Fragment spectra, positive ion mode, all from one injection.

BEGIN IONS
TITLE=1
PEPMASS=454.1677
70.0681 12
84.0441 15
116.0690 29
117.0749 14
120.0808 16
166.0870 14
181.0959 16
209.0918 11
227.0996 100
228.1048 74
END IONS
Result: Small ions: 120.0808 C8H10N+, 84.0441 C4H6NO+. Possible markers: 120.0808 (phenylalanine immonium), 84.0441 (glutamate or glutamine fragment). Retention time: 121 s.

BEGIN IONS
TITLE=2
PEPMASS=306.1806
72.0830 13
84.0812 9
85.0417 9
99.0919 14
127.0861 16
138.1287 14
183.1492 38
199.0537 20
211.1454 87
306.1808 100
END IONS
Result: Candidate ion formulas, none certain: C16H24N3O3+ (score 0.32, explains 54%). Small ions: 138.1287 C9H16N+, 99.0919 C5H11N2+, 84.0812 C5H10N+. Retention time: 120 s.

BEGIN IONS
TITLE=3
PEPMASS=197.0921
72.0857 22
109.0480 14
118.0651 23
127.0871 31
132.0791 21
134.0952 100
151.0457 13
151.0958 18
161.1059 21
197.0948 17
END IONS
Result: Ion C9H13N2O3+, likely [M+H]+ of C9H12N2O3; structure open. Retention time: 123 s.

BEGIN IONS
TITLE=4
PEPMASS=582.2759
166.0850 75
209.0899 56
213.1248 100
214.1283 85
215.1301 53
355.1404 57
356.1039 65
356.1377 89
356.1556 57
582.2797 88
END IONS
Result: No confident match or formula. Retention time: 121 s.

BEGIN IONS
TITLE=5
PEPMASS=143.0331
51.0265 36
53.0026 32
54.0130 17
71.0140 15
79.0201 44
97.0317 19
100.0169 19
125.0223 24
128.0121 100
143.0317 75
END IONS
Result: Precursor loses H2O to 125.0223. Small ions: 71.0140 C3H3O2+. Retention time: 120 s.

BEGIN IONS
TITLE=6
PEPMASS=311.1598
69.0713 23
86.0976 100 C5H12N+
96.0448 65 C5H6NO+
139.0360 19 C2H7N2O5+
152.0694 27
165.0647 24
178.0861 29 C10H12NO2+
181.0445 20
198.0731 23
311.1628 62 C15H23N2O5+ (precursor)
END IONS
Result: Tentative composition C15H23N2O5+. The call may need more than this one scan. (p = 0.68). Retention time: 124 s.

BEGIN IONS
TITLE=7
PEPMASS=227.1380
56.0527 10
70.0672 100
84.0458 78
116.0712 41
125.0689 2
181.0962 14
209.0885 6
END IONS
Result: Tentative composition C11H19N2O3+. The call may need more than this one scan. Retention time: 121 s.

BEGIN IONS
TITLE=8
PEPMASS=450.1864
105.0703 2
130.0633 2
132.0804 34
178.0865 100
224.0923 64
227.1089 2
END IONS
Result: Candidate ion formulas, none certain: C17H34NNaO9P+ (score 0.43, explains 92%). Retention time: 122 s.

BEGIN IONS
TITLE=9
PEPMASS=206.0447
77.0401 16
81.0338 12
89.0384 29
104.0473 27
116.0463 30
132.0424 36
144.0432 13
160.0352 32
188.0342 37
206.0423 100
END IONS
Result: Precursor loses H2O to 188.0342. Small ions: 89.0384 C7H5+. Retention time: 121 s.

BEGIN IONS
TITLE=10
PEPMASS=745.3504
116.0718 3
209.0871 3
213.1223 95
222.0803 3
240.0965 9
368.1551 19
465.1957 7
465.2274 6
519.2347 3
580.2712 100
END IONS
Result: No annotation. Retention time: 120 s.

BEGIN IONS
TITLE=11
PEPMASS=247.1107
72.0816 8 C4H10N+
82.0667 8
84.0459 9
85.0397 7 C3H5N2O+
99.0915 11 C5H11N2+
127.0868 17 C6H11N2O+
138.0928 14 C8H12NO+
144.1021 23 C7H14NO2+
155.1162 28
183.1126 100 C9H15N2O2+ (CH4OS lost)
END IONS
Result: Tentative composition C10H19N2O3S+. (p = 0.65). Retention time: 118 s.

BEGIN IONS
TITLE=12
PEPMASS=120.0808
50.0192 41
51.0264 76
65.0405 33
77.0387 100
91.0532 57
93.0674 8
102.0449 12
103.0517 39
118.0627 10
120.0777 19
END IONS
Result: Ion formula C8H10N+; adduct and structure open. Another ion of the same compound would help confirm this. Retention time: 119 s.

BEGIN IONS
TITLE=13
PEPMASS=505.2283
70.0666 2
116.0718 22 C5H10NO2+
119.0475 2
136.0757 35 C8H10NO+
147.0436 3
262.1087 8 C14H16NO4+
279.1344 100 C14H19N2O4+
END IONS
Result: Ion C24H33N4O8+, likely [M+H]+ of C24H32N4O8; structure open. (p = 0.88). Retention time: 118 s.

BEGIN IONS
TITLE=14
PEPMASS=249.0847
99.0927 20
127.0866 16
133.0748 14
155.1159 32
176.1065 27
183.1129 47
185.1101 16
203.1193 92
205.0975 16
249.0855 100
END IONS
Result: Ion formula C10H14N2NaO4+; adduct and structure open. Another ion of the same compound would help confirm this. Retention time: 117 s.

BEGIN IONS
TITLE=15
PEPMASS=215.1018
55.0579 23
70.0666 24
72.0818 59 C4H10N+
82.0666 27
85.0415 60
99.0922 60 C5H11N2+
127.0871 100 C6H11N2O+ (C3H4O3 lost)
155.0831 29
169.0677 23
197.0932 39 C9H13N2O3+ (H2O lost)
END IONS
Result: Tentative composition C9H15N2O4+. Another ion of the same compound would help confirm this. (p = 0.77). Retention time: 124 s.

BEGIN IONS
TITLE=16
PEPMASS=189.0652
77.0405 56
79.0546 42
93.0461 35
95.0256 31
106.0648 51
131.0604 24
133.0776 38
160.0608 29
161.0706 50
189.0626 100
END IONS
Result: Precursor loses CO to 161.0706. Small ions: 131.0604 C8H7N2+, 106.0648 C7H8N+, 79.0546 C6H7+. Retention time: 122 s.

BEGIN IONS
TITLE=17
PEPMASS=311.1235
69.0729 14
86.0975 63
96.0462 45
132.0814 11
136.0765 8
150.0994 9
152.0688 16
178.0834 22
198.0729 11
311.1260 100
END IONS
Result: Small ions: 136.0765 C8H10NO+, 132.0814 C9H10N+, 86.0975 C5H12N+. Possible markers: 86.0975 (leucine or isoleucine immonium). Retention time: 123 s.

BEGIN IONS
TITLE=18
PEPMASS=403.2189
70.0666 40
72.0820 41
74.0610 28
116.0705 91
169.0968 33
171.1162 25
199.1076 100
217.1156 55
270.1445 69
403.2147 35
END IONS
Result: Small ions: 116.0705 C5H10NO2+, 74.0610 C3H8NO+, 72.0820 C4H10N+. Retention time: 116 s.

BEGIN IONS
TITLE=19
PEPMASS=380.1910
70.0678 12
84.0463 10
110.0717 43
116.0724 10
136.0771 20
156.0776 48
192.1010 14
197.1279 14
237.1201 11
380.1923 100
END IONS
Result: Small ions: 136.0771 C8H10NO+. Possible markers: 136.0771 (tyrosine immonium). Retention time: 123 s.

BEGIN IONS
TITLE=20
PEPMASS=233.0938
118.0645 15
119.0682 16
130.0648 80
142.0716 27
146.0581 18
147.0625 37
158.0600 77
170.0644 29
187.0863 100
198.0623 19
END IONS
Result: Not annotated. Retention time: 120 s.

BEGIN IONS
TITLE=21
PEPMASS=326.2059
70.0657 72 C4H8N+
86.0964 20 C5H12N+
116.0704 24 C5H10NO2+
120.0817 22 C8H10N+
178.0850 10
183.1496 14 C10H19N2O+
213.1207 100
227.1029 18 C10H15N2O4+ (C6H13N lost)
280.1123 17
308.1581 20
END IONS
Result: Ion C16H28N3O4+, likely [M+H]+ of C16H27N3O4; structure open. (p = 0.85). Retention time: 120 s.
Possible structures for C16H27N3O4 [M+H]+ (probability): Ile-Pro-Pro, CCC(C)C(N)C(=O)N1CCCC1C(=O)N1CCCC1C(=O)O (0.32); Leu-Pro-Pro, CC(C)CC(N)C(=O)N1CCCC1C(=O)N1CCCC1C(=O)O (0.26); Pro-Ile-Pro, CCC(C)C(NC(=O)C1CCCN1)C(=O)N1CCCC1C(=O)O (0.05); Pro-Leu-Pro, CC(C)CC(NC(=O)C1CCCN1)C(=O)N1CCCC1C(=O)O (0.03); something else (0.34)

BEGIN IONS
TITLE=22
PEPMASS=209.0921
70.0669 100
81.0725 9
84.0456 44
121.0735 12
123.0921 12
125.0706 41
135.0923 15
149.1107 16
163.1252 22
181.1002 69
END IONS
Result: Ion C10H13N2O3+, likely [M+H]+ of C10H12N2O3; structure open. Retention time: 117 s.

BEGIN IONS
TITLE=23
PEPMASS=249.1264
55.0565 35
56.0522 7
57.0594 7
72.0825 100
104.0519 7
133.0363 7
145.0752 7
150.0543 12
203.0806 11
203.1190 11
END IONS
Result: Ion formula C10H21N2O3S+; adduct and structure open. This scan alone may not settle the call. Some main peaks are unassigned, so the spectrum may be mixed. Retention time: 124 s.

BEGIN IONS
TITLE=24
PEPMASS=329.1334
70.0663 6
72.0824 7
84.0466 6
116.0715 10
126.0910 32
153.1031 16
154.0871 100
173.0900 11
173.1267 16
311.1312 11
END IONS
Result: Precursor loses C6H8O6 to 153.1031. Small ions: 154.0871 C8H12NO2+, 153.1031 C8H13N2O+, 116.0715 C5H10NO2+, 70.0663 C4H8N+. Retention time: 124 s.

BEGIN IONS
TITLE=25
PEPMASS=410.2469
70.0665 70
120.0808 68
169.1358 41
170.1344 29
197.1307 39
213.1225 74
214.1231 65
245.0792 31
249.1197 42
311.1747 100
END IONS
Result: Ion C20H33N4O5+, likely [M+H]+ of C20H32N4O5; structure open. Likely class: Polypeptides. The selected precursor is its M+1 isotope peak. (p = 0.87). Retention time: 124 s.

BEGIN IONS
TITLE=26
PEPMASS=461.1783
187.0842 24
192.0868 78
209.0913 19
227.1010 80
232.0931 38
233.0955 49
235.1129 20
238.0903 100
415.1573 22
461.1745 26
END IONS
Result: No annotation. Retention time: 121 s.

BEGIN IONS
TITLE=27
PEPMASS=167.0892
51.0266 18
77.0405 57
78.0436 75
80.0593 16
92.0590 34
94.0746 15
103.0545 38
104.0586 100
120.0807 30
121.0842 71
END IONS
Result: Ion formula C9H12NO2+; adduct and structure open. The selected precursor is its M+1 isotope peak. Retention time: 118 s.

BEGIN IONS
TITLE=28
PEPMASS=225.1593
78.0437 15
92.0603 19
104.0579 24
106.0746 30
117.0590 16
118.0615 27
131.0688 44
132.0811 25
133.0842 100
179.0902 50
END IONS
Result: Tentative composition C12H21N2O2+. Some main peaks are unassigned, so the spectrum may be mixed. Retention time: 124 s.

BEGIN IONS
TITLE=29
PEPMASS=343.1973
70.0666 17
86.0974 41 C5H12N+
116.0709 21 C5H10NO2+
171.0754 20
183.1111 29
195.0756 19 C9H11N2O3+
196.0614 100 C9H10NO4+
211.1070 16 C10H15N2O3+
213.0873 18 C9H13N2O4+
228.1335 32 C10H18N3O3+
END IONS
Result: Tentatively Leu-Asn-Pro, CC(C)CC(N)C(=O)NC(CC(N)=O)C(=O)N1CCCC1C(=O)O or a related isomer (C15H26N4O5, [M+H]+). Likely class: Polypeptides. (p = 0.52). Retention time: 122 s.
Possible structures for C15H26N4O5 [M+H]+ (probability): Leu-Asn-Pro, CC(C)CC(N)C(=O)NC(CC(N)=O)C(=O)N1CCCC1C(=O)O (0.52); Ile-Asn-Pro, CCC(C)C(N)C(=O)NC(CC(N)=O)C(=O)N1CCCC1C(=O)O (0.08); something else (0.40)

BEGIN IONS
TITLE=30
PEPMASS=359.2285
70.0666 43
72.0818 47 C4H10N+
84.0456 39 C4H6NO+
86.0961 46 C5H12N+
130.0489 83
147.0767 100 C5H11N2O3+
183.1439 19
184.1508 45
185.1648 45 C10H21N2O+
260.1552 39
END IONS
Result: Tentatively Leu-Val-Gln, CC(C)CC(N)C(=O)NC(C(=O)NC(CCC(N)=O)C(=O)O)C(C)C or a related isomer (C16H30N4O5, [M+H]+). (p = 0.51). Retention time: 116 s.

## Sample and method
Source given for the study: vinegar
Mass spectrometer: Agilent 5977B,  TripleTOF5600
Material: commercial vinegar
Dataset: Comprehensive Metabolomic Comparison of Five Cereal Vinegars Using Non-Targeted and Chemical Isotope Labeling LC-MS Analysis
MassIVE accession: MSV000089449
